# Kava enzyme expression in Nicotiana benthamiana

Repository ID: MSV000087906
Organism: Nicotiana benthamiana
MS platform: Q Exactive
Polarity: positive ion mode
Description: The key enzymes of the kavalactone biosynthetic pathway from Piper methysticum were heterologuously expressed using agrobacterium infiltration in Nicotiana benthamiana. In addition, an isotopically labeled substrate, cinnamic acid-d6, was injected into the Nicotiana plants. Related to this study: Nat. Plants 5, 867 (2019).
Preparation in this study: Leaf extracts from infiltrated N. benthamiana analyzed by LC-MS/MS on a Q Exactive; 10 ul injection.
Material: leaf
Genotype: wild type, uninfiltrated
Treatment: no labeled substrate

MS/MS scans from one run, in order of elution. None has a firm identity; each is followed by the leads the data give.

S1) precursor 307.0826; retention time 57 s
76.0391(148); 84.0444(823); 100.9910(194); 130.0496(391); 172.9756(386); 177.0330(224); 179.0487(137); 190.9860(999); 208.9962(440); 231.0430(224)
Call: By mass alone: 84.0444 C4H6NO+, 76.0391 C2H6NO2+. Often a marker: 84.0444 (glutamate or glutamine fragment); isomers are possible. Formula: undetermined. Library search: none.

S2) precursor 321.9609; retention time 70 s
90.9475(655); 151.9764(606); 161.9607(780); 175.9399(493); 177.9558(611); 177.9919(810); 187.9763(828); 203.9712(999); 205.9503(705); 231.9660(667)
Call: Likely inorganic or metal-containing ion. (p = 0.80)

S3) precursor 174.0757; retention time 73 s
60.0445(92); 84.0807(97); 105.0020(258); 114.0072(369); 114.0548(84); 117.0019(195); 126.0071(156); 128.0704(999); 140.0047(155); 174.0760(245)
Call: Ion C7H12NO4+, likely [M+H]+ of C7H11NO4; structure open.

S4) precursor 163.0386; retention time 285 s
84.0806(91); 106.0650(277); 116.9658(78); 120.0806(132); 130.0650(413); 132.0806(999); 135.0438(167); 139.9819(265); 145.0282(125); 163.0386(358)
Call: Precursor loses H2O to 145.0282, CO to 135.0438. By mass alone: 84.0806 C5H10N+. Formula: undetermined. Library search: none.

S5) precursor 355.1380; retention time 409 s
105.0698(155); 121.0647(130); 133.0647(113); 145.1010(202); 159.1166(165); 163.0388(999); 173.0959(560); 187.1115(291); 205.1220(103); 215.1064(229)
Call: Ion C17H23O8+, likely [M+H]+ of C17H22O8; structure open. (p = 0.82).
Peak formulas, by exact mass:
- m/z 105.0698 C8H9+
- m/z 121.0647 C8H9O+
- m/z 133.0647 C9H9O+
- m/z 145.1010 C11H13+
- m/z 159.1166 C12H15+ loss of C5H8O8
- m/z 163.0388 C9H7O3+ loss of C8H16O5
- m/z 173.0959 C12H13O+ loss of C5H10O7
- m/z 187.1115 C13H15O+ loss of C4H8O7
- m/z 205.1220 C13H17O2+ loss of C4H6O6
- m/z 215.1064 C14H15O2+ loss of C3H8O6

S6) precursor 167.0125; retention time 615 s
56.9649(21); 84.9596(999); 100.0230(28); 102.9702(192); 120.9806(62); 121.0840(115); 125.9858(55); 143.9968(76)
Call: Likely inorganic or metal-containing ion. (p = 0.80)

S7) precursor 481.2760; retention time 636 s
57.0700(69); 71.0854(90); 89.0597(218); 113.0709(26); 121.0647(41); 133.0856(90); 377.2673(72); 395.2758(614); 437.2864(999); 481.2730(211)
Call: Precursor loses CO2 to 437.2864, C3H2O3 to 395.2758. Candidate ion formulas, none certain: C24H42NaO8+ 0.58. Top candidate: [M+Na]+ of C24H42O8. Assuming C24H42NaO8+: peaks explained: 437.2864 C23H42NaO6+, 395.2758 C21H40NaO5+, 377.2673 C23H37O4+, 133.0856 C6H13O3+, 121.0647 C8H9O+, 89.0597 C4H9O2+, 71.0854 C5H11+, 57.0700 C4H9+. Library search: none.

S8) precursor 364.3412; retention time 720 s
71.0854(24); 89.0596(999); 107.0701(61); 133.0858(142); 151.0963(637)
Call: [M+NH4]+ of C20H42O4; a weak lead is 2-[2-(2-tetradecoxyethoxy)ethoxy]ethanol, CCCCCCCCCCCCCCOCCOCCOCCO or something close to it. Class: Organooxygen compounds. (p = 0.60).
Candidates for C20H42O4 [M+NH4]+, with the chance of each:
- 60% 2-[2-(2-tetradecoxyethoxy)ethoxy]ethanol, CCCCCCCCCCCCCCOCCOCCOCCO
- 40% other
Peak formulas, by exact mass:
- m/z 107.0701 C4H11O3+
- m/z 151.0963 C6H15O4+
